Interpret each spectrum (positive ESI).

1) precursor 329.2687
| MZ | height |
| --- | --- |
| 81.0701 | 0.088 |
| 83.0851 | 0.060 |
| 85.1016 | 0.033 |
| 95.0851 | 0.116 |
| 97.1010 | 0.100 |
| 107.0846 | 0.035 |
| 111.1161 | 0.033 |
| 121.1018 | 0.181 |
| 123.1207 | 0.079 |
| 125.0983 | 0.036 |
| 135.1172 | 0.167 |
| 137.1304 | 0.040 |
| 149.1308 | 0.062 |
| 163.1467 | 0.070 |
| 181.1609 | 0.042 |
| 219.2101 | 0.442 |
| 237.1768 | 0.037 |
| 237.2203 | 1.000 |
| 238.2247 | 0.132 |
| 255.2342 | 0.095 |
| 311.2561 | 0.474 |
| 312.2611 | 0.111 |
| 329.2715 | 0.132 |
Likely the lipid MG 16:1 (C19H36O4, [M+H]+). Confidence 0.77. Eluted at 510 s.
Fragment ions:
  81.0701 = C6H9+
  83.0851 = C6H11+
  95.0851 = C7H11+
  97.1010 = C7H13+
  121.1018 = C9H13+
  135.1172 = C10H15+
  219.2101 = C16H27+
  237.2203 = C16H29O+ (C3H8O3 lost)
  329.2715 = C19H37O4+ precursor

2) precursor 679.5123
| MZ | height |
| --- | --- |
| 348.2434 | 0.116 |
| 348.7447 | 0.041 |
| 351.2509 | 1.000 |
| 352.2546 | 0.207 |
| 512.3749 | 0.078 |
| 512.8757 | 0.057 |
Likely the lipid MG 16:1 (C19H36O4, [2M+Na]+). This ion alone may not settle the call. Confidence 0.73. Eluted at 510 s.
Fragment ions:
  351.2509 = C19H36NaO4+

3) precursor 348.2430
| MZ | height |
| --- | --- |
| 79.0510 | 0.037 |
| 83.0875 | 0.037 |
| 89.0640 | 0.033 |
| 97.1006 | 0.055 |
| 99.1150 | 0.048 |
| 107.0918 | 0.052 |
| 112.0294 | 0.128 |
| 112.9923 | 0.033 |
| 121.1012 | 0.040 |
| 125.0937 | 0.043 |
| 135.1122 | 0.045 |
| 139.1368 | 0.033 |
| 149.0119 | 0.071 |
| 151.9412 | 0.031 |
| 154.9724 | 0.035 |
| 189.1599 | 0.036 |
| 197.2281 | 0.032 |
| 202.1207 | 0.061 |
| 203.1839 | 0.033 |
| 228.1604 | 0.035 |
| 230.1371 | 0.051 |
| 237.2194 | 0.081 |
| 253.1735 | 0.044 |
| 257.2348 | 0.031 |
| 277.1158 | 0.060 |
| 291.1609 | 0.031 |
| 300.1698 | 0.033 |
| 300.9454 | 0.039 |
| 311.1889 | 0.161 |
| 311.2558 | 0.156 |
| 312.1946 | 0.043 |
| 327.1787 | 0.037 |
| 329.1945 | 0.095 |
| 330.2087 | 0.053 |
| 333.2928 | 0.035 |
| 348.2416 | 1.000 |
By mass alone: 135.1122 C5H15N2O2+, 121.1012 C9H13+, 97.1006 C7H13+. No confident formula. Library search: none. Eluted at 511 s.

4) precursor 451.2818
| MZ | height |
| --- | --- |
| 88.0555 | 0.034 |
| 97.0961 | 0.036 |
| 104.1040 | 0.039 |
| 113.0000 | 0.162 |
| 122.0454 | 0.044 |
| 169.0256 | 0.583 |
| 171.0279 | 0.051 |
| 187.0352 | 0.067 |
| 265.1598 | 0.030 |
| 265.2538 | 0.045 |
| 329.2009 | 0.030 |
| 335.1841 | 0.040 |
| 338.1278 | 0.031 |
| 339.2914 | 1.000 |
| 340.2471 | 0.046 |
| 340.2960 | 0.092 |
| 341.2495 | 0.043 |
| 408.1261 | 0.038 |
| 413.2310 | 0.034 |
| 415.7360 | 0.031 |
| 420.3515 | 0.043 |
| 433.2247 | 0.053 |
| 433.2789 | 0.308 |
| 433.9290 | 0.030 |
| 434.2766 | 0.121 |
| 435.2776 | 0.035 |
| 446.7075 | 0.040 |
Best ion formula, uncertain: C22H44O7P+. Eluted at 515 s.

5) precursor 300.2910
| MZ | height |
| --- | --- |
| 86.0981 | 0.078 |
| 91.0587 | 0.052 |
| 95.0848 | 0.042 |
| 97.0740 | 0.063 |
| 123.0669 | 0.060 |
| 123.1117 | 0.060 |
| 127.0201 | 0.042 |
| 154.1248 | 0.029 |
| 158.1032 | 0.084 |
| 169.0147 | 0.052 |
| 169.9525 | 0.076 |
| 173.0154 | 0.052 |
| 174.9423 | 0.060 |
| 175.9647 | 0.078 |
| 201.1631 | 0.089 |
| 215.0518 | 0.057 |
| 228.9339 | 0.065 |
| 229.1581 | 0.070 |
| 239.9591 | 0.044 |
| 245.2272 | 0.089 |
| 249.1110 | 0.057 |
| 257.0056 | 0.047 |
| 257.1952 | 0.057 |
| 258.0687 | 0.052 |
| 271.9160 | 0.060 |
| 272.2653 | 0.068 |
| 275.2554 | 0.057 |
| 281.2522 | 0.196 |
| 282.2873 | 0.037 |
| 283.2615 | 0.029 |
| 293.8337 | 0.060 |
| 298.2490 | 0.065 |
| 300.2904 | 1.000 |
Best ion formula, uncertain: C18H38NO2+. A better scan would help confirm this. Eluted at 515 s.

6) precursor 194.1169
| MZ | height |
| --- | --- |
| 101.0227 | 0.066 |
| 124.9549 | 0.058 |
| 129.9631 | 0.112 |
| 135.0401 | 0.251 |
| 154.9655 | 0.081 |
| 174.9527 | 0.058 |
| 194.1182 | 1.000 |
Best ion formula, uncertain: C11H16NO2+. A better scan would help confirm this. Eluted at 519 s.

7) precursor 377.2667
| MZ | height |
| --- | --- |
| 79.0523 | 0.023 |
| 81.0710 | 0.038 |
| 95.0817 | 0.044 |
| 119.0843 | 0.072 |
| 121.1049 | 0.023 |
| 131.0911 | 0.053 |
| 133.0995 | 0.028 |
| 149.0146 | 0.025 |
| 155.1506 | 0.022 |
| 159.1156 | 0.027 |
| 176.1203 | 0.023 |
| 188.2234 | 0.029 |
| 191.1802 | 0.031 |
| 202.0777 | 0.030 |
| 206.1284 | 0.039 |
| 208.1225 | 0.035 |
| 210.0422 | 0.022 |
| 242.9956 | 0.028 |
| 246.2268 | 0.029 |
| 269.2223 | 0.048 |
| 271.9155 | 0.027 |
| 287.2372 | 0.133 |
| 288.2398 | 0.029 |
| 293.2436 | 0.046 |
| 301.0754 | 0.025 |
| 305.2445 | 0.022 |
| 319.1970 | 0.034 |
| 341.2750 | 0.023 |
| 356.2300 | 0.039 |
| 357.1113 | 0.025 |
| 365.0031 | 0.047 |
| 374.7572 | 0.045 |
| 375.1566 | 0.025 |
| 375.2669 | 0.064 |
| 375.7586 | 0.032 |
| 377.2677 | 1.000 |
The ion is C21H38NaO4+. This ion alone may not settle the call. Eluted at 519 s.

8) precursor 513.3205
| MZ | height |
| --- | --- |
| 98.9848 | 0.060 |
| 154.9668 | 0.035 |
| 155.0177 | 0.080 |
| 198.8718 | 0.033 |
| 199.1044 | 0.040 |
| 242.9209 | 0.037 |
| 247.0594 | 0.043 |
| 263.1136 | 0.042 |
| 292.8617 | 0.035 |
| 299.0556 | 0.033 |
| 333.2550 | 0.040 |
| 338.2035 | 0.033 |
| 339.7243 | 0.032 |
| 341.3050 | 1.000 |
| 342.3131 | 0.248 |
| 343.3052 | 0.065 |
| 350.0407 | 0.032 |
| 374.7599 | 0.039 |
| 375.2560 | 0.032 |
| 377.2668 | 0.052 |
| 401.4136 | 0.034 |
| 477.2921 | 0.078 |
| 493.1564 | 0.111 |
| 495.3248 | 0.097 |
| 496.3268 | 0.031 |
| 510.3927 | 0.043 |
Likely the lipid LPG 18:0 (C24H49O9P, [M+H]+). Confidence 0.78. Eluted at 520 s.
Fragment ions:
  98.9848 = H4O4P+
  333.2550 = C18H38O3P+
  341.3050 = C21H41O3+

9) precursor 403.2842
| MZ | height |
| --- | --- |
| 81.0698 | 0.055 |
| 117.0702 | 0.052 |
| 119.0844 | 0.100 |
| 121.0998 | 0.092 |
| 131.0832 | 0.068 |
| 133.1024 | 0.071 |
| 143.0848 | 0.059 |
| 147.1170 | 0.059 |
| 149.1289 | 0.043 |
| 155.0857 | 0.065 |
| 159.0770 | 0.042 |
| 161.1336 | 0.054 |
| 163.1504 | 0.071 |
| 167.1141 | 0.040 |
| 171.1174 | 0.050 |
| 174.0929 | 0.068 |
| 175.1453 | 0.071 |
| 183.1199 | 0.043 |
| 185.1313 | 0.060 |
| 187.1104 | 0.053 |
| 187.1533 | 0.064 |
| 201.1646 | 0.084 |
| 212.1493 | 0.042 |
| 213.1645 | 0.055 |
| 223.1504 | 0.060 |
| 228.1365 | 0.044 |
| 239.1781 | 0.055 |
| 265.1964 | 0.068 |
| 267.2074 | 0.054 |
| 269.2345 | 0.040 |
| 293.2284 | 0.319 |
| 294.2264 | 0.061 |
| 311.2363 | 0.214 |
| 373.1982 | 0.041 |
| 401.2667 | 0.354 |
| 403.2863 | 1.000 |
Best ion formula, uncertain: C25H39O4+. Eluted at 524 s.

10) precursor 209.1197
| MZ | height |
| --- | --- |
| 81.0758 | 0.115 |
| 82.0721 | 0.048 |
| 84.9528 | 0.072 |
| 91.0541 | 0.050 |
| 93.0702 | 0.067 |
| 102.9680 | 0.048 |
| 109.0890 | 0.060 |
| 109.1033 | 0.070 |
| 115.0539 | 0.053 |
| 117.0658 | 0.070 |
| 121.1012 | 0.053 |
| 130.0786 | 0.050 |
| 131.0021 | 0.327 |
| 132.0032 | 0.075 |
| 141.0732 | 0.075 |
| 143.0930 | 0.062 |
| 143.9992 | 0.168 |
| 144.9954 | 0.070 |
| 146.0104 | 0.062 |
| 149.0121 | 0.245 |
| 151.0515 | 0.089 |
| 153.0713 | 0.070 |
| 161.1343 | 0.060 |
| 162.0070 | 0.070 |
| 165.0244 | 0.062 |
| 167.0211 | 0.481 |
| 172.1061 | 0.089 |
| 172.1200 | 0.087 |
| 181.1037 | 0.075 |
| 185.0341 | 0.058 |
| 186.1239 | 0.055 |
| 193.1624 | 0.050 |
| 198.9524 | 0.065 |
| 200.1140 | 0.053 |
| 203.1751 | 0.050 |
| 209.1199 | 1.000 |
No confident formula. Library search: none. Eluted at 525 s.

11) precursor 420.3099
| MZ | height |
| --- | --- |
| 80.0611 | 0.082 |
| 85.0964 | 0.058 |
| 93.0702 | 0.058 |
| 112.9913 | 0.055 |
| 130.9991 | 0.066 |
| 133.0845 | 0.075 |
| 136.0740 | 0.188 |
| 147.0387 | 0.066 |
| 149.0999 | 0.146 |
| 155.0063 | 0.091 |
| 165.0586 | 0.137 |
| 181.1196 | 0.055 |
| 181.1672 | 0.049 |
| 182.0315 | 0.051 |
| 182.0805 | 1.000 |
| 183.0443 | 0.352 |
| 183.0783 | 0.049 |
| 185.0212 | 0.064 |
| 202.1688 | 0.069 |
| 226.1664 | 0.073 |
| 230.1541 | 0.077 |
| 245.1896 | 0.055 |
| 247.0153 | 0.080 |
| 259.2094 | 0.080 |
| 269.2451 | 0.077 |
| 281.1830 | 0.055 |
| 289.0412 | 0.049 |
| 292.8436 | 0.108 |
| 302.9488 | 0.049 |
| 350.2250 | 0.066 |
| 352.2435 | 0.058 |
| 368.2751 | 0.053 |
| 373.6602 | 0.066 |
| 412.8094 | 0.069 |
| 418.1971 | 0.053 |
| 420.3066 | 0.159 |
Best ion formula, uncertain: C25H42NO4+. Likely class: Carboxylic acids and derivatives. Confidence 0.54. Eluted at 525 s.
Candidates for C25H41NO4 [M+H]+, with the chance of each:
  Tyr-C16:0, CCCCCCCCCCCCCCCC(=O)NC(Cc1ccc(O)cc1)C(=O)O 24%
  other 76%
Fragment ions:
  93.0702 = C7H9+
  182.0805 = C9H12NO3+
  183.0443 = C12H7O2+
  230.1541 = C15H20NO+
  245.1896 = C17H25O+
  420.3066 = C25H42NO4+ precursor

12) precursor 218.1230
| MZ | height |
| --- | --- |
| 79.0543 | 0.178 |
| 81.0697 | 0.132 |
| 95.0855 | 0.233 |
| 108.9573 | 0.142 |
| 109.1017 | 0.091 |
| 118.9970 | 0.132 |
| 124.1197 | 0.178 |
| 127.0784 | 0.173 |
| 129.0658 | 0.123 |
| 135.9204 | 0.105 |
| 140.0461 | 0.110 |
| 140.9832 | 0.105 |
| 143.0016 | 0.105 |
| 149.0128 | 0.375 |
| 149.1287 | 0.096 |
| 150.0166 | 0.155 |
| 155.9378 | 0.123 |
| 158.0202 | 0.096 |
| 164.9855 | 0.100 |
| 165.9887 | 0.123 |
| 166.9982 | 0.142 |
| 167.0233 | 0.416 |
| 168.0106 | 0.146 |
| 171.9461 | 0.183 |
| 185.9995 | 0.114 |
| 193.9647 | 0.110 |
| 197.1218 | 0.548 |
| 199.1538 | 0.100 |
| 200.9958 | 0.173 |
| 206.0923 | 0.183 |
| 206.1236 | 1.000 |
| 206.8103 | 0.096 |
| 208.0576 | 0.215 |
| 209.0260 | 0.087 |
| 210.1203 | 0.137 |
By mass alone: 149.1287 C6H17N2O2+, 129.0658 C5H9N2O2+. No confident formula. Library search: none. Eluted at 526 s.

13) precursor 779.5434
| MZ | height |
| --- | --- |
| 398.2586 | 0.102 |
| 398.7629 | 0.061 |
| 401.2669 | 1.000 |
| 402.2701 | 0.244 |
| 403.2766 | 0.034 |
A weak lead: MG 20:4, C23H38O4, [2M+Na]+. This ion alone may not settle the call. Confidence 0.53. Eluted at 526 s.
Fragment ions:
  401.2669 = C23H38NaO4+

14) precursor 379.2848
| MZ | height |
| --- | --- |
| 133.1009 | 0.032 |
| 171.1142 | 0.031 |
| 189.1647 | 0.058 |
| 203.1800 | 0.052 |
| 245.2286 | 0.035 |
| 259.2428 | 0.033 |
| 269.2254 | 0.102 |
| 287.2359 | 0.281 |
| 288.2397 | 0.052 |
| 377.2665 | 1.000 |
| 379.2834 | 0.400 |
Best ion formula, uncertain: C23H39O4+. A better scan would help confirm this. Eluted at 527 s.

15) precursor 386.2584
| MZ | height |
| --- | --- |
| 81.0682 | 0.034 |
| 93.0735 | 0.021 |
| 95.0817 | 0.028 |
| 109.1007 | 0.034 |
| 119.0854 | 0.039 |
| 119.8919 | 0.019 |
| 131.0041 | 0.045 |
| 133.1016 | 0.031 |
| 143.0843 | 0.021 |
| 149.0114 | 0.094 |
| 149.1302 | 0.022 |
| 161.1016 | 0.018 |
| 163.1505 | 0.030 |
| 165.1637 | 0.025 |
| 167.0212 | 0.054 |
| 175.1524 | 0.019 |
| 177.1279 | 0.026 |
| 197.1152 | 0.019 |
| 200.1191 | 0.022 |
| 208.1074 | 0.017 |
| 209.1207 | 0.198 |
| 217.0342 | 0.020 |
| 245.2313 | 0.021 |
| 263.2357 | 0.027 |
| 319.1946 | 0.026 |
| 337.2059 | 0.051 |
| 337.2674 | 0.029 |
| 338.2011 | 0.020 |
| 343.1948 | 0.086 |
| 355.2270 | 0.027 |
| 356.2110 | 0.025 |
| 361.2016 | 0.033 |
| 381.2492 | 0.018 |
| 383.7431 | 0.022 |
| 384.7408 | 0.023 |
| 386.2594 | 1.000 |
By mass alone: 165.1637 C12H21+, 133.1016 C10H13+, 119.0854 C9H11+, 109.1007 C8H13+. No confident formula. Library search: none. Eluted at 528 s.

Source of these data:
Organism or sample type: Mus musculus
Acquired on: Bruker impact HD (Q-TOF)
Preparation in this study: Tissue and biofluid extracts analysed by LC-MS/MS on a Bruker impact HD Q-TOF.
Sample: treatment: saline (vehicle control); time: embryonic day 17.5; material: maternal small intestine
Study: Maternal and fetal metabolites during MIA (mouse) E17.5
